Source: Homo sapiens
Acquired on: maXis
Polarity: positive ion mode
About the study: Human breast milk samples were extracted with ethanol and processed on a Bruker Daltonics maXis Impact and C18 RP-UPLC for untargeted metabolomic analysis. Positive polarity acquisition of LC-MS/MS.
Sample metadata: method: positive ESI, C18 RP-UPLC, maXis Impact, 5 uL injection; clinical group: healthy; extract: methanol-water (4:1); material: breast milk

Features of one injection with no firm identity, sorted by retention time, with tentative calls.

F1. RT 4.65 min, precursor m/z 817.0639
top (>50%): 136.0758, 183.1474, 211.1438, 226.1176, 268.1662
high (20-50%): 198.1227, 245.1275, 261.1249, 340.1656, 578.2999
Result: By mass alone: 136.0758 C8H10NO+. Possible markers: 136.0758 (tyrosine immonium).

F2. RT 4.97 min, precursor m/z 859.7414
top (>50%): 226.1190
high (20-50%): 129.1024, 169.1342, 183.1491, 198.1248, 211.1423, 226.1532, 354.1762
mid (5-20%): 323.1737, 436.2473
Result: By mass alone: 129.1024 C6H13N2O+.

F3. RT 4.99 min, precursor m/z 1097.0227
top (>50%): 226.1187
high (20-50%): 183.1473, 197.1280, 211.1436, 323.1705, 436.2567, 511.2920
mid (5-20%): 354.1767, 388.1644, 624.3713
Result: Tentative composition C71H134NO6+. Much of the strong signal is not assigned to this ion.

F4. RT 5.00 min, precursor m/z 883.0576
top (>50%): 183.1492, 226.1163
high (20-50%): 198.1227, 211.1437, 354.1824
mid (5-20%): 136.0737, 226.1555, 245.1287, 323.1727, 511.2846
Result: No confident match or formula.

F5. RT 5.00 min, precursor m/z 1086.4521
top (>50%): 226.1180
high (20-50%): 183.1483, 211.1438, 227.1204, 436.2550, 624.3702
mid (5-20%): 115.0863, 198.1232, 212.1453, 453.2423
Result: By mass alone: 115.0863 C5H11N2O+.

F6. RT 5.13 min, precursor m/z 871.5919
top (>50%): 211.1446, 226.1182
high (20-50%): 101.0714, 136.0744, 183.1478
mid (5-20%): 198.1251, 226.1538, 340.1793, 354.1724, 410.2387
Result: By mass alone: 101.0714 C4H9N2O+.

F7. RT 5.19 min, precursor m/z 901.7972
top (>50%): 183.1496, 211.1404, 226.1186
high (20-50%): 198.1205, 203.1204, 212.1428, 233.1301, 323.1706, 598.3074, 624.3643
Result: Unassigned.

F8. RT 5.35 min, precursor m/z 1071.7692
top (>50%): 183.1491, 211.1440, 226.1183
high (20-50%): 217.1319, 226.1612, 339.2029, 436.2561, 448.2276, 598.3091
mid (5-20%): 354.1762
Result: No annotation.
